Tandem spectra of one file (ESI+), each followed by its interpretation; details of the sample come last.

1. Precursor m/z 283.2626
TALL (>30%):
81.0700 [C6H9+]; 83.0856 [C6H11+]; 85.1013 [C6H13+]; 93.0699 [C7H9+]; 95.0855 [C7H11+]; 97.0648 [C6H9O+]; 97.1012 [C7H13+]; 107.0855 [C8H11+]; 109.1012 [C8H13+]; 111.0804 [C7H11O+]; 111.1168 [C8H15+]; 121.1011; 125.0961 [C8H13O+]; 135.1167; 139.1116 [C9H15O+]; 149.1325; 153.1274 [C10H17O+]; 163.1480; 247.2418 [C18H31+]; 265.2520 [C18H33O+]
MEDIUM (5-30%):
167.1430 [C11H19O+]; 177.1637
Assignment: C18H35O2+; most likely C18H34O2 as [M+H]+. No structure assigned. Likely class: Fatty Acyls. Confidence 0.86. Retention time: 0.0 min.

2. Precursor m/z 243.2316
TALL (>30%):
81.0701 [C6H9+]; 83.0856 [C6H11+]; 85.1013 [C6H13+]; 89.0597; 95.0855 [C7H11+]; 103.0753 [C5H11O2+]; 243.2316 [C15H31O2+ (precursor)]
MEDIUM (5-30%):
75.0443 [C3H7O2+]; 83.0493 [C5H7O+]; 93.0698 [C7H9+]; 97.0648 [C6H9O+]; 97.1013 [C7H13+]; 101.0595 [C5H9O2+]; 107.0855 [C8H11+]; 109.1012 [C8H13+]; 111.0803 [C7H11O+]; 117.0910 [C6H13O2+]; 121.1011; 125.0975; 135.1167; 149.1323; 220.1206
Assignment: Tentatively the lipid FA 15:0 (C15H30O2, [M+H]+). Confidence 0.65. Retention time: 0.0 min.

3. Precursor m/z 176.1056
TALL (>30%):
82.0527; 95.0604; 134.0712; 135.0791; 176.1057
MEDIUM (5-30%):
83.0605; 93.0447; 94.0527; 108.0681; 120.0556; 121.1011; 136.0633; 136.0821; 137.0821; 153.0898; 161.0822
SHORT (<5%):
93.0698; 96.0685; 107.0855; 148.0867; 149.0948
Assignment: Small ions: 134.0712 C7H8N3+. Retention time: 0.1 min.

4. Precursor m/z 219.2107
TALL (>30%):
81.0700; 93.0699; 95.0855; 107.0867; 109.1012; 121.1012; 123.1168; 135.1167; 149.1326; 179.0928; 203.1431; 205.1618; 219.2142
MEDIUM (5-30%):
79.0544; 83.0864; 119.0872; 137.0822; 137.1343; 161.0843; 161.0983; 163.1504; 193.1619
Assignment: Small ions: 109.1012 C8H13+, 95.0855 C7H11+, 93.0699 C7H9+, 83.0864 C6H11+, 81.0700 C6H9+, 79.0544 C6H7+. Candidate ion formulas, none certain: C16H27+, score 0.46. Retention time: 0.1 min.

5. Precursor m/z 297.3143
TALL (>30%):
81.0700 [C6H9+]; 83.0856 [C6H11+]; 85.1012 [C6H13+]; 95.0855 [C7H11+]; 97.1012 [C7H13+]; 111.1168 [C8H15+]
MEDIUM (5-30%):
93.0697; 97.0658; 98.1046; 107.0854; 109.1011 [C8H13+]; 111.0816; 121.1011; 123.1168; 125.0962; 125.1338; 135.1166; 149.1324; 163.1499; 247.2417; 257.2475; 265.2560
Assignment: Tentative composition C20H41O+. Confidence 0.78. Retention time: 0.1 min.

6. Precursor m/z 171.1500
TALL (>30%):
83.0856 [C6H11+]; 89.0710 [C3H9N2O+]; 97.1012 [C7H13+]; 171.1493 [C9H19N2O+ (precursor)]
MEDIUM (5-30%):
79.0544 [C6H7+]; 81.0701 [C6H9+]; 83.0498 [C5H7O+]; 84.0896; 91.0300; 93.0699 [C7H9+]; 95.0856 [C7H11+]; 96.0898; 97.0648 [C6H9O+]; 98.1053; 107.0856 [C8H11+]; 109.1024; 111.0815; 111.1169 [C8H15+]; 132.0556; 135.1168; 153.1275
SHORT (<5%):
153.0921
Assignment: C9H19N2O+; most likely C9H18N2O as [M+H]+. No structure assigned. Confidence 0.84. Retention time: 0.1 min.
Candidates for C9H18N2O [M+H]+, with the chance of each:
  3-Cyclohexyl-1,1-dimethylurea, CN(C)C(=O)NC1CCCCC1 (0.12)
  1-Cyclohexyl-3-ethylurea, CCNC(=O)NC1CCCCC1 (0.05)
  other (0.83)

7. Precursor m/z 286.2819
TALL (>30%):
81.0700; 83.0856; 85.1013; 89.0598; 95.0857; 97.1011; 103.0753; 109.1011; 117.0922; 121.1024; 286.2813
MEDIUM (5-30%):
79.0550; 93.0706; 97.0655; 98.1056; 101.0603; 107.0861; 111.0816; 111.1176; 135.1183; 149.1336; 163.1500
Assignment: Small ions: 85.1013 C6H13+, 83.0856 C6H11+, 81.0700 C6H9+, 79.0550 C6H7+. Retention time: 0.1 min.

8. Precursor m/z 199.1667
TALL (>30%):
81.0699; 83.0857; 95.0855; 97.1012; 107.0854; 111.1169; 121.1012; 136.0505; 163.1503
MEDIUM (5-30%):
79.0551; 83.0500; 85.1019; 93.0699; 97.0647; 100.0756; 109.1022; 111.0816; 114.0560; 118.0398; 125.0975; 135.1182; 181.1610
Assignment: Unassigned. Retention time: 0.1 min.

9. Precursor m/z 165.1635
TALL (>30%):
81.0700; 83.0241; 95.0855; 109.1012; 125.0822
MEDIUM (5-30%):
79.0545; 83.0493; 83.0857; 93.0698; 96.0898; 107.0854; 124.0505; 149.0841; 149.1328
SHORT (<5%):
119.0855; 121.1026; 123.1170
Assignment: Ion formula C12H21+; adduct and structure open. Some main peaks are unassigned, so the spectrum may be mixed. Retention time: 0.1 min.

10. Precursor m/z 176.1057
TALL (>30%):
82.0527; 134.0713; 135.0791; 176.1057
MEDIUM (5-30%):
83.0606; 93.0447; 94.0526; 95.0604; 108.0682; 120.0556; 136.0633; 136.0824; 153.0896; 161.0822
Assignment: Not annotated. Retention time: 0.2 min.

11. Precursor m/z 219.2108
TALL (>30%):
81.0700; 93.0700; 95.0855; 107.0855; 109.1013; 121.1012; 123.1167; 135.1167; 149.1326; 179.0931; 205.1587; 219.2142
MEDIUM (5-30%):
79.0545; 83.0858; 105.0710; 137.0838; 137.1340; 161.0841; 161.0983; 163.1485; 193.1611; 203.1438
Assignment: Mass differences fit C4H8 to 163.1485. Candidate ion formulas, none certain: C16H27+, score 0.66. Under C16H27+: fragments: 163.1485 C12H19+, 109.1013 C8H13+, 107.0855 C8H11+, 95.0855 C7H11+, 93.0700 C7H9+, 83.0858 C6H11+, 81.0700 C6H9+, 79.0545 C6H7+. Retention time: 0.2 min.

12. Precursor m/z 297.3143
TALL (>30%):
81.0700 [C6H9+]; 83.0857 [C6H11+]; 85.1012 [C6H13+]; 95.0856 [C7H11+]; 97.1012 [C7H13+]; 111.1168 [C8H15+]
MEDIUM (5-30%):
89.0605; 93.0698; 97.0648; 107.0855; 109.1012 [C8H13+]; 121.1012; 123.1165; 125.0974; 125.1326 [C9H17+]; 135.1167; 149.1326; 163.1502; 177.1664; 247.2453; 257.2517; 279.2352
Assignment: Tentative composition C20H41O+. Confidence 0.78. Retention time: 0.2 min.

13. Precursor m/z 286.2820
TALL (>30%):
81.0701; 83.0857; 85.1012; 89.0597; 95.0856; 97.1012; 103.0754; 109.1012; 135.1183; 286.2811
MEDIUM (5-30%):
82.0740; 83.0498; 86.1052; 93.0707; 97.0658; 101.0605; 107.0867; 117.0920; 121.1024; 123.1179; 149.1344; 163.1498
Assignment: Tentative composition C18H37O2+. What was isolated is the M+1 isotope of that ion. Confidence 0.57. Retention time: 0.2 min.

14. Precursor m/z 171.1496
TALL (>30%):
83.0856 [C6H11+]; 89.0710 [C3H9N2O+]; 97.1012 [C7H13+]; 171.1493 [C9H19N2O+ (precursor)]
MEDIUM (5-30%):
79.0551 [C6H7+]; 81.0700 [C6H9+]; 83.0501 [C5H7O+]; 84.0897; 93.0700 [C7H9+]; 95.0856 [C7H11+]; 97.0650 [C6H9O+]; 107.0856 [C8H11+]; 109.1025; 111.0816; 111.1168 [C8H15+]; 125.0977; 132.0557; 135.1168; 153.1274
SHORT (<5%):
96.0898; 98.1052; 111.0449
Assignment: C9H19N2O+; most likely C9H18N2O as [M+H]+. No structure assigned. Confidence 0.89. Retention time: 0.2 min.

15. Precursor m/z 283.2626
TALL (>30%):
81.0700 [C6H9+]; 83.0856 [C6H11+]; 85.1012 [C6H13+]; 93.0699 [C7H9+]; 95.0855 [C7H11+]; 97.0648 [C6H9O+]; 97.1012 [C7H13+]; 107.0855 [C8H11+]; 109.1012 [C8H13+]; 111.0804 [C7H11O+]; 111.1167 [C8H15+]; 121.1011; 125.0960 [C8H13O+]; 135.1167; 139.1117 [C9H15O+]; 149.1325; 163.1481; 247.2419 [C18H31+]; 265.2520 [C18H33O+]
MEDIUM (5-30%):
123.1167; 153.1274 [C10H17O+]; 177.1637
Assignment: C18H35O2+; most likely C18H34O2 as [M+H]+. No structure assigned. Likely class: Fatty Acyls. Confidence 0.87. Retention time: 0.2 min.

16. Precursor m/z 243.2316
TALL (>30%):
83.0856 [C6H11+]; 85.1013 [C6H13+]; 89.0598; 95.0856 [C7H11+]; 103.0753 [C5H11O2+]; 243.2317 [C15H31O2+ (precursor)]
MEDIUM (5-30%):
75.0443 [C3H7O2+]; 81.0700 [C6H9+]; 83.0500 [C5H7O+]; 93.0698 [C7H9+]; 97.0649 [C6H9O+]; 97.1012 [C7H13+]; 101.0596 [C5H9O2+]; 107.0854 [C8H11+]; 109.1012 [C8H13+]; 117.0910 [C6H13O2+]; 121.1013; 125.0963 [C8H13O+]; 135.1184; 149.1329; 202.1086; 220.1196
Assignment: Tentatively the lipid FA 15:0 (C15H30O2, [M+H]+). Confidence 0.65. Retention time: 0.2 min.

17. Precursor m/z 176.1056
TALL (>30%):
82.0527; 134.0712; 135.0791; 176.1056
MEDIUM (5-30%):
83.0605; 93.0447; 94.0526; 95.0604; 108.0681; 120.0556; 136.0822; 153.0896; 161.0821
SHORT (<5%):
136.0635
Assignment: Small ions: 134.0712 C7H8N3+. Retention time: 0.2 min.

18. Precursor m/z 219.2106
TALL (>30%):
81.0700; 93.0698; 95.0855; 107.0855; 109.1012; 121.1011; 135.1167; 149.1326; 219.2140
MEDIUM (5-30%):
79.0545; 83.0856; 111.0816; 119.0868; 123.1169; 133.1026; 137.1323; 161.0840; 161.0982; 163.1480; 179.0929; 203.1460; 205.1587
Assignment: Mass differences fit C4H8 to 163.1480. Candidate ion formulas, none certain: C16H27+, score 0.61. Under C16H27+: main product ions: 163.1480 C12H19+, 137.1323 C10H17+, 109.1012 C8H13+, 107.0855 C8H11+, 95.0855 C7H11+, 93.0698 C7H9+, 83.0856 C6H11+, 81.0700 C6H9+, 79.0545 C6H7+. Retention time: 0.3 min.

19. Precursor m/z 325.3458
TALL (>30%):
81.0701 [C6H9+]; 83.0857 [C6H11+]; 85.1013 [C6H13+]; 95.0855 [C7H11+]; 97.1012 [C7H13+]; 111.1168 [C8H15+]
MEDIUM (5-30%):
84.0895; 98.1051; 98.9851; 109.1022; 121.1022; 123.1184; 125.1334 [C9H17+]; 135.1181; 285.2831
SHORT (<5%):
107.0866; 139.1132; 149.1346; 163.1498; 265.2563; 266.2588
Assignment: Tentatively the lipid FOH 22:1 (C22H44O, [M+H]+). Confidence 0.53. Retention time: 0.3 min.

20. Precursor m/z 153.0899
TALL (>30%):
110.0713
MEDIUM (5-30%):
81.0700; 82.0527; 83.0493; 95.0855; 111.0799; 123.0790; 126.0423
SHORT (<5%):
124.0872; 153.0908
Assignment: Tentative composition C9H13O2+. Retention time: 0.3 min.

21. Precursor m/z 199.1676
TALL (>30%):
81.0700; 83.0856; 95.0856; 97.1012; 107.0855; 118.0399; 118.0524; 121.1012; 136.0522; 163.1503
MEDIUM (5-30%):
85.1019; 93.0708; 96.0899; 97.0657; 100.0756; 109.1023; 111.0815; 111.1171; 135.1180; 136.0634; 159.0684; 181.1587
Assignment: Small ions: 111.1171 C8H15+, 97.1012 C7H13+, 95.0856 C7H11+, 83.0856 C6H11+, 81.0700 C6H9+. Retention time: 0.3 min.

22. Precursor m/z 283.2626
TALL (>30%):
81.0700 [C6H9+]; 83.0856 [C6H11+]; 85.1013 [C6H13+]; 93.0699 [C7H9+]; 95.0855 [C7H11+]; 97.0648 [C6H9O+]; 97.1012 [C7H13+]; 107.0855 [C8H11+]; 109.1011 [C8H13+]; 111.0804 [C7H11O+]; 111.1168 [C8H15+]; 121.1011; 125.0961 [C8H13O+]; 135.1167; 139.1116 [C9H15O+]; 149.1325; 153.1273 [C10H17O+]; 163.1480; 247.2418 [C18H31+]; 265.2523 [C18H33O+]
MEDIUM (5-30%):
123.1168; 177.1638
Assignment: C18H35O2+; most likely C18H34O2 as [M+H]+. No structure assigned. Likely class: Fatty Acyls. Confidence 0.86. Retention time: 0.3 min.

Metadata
The study covers: Homo sapiens, Propionibacterium acnes
MS platform: Q Exactive
Preparation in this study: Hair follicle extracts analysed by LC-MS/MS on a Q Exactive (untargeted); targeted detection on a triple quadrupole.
Material: hair follicle extract
Project: hair follicles propimycin detection
Repository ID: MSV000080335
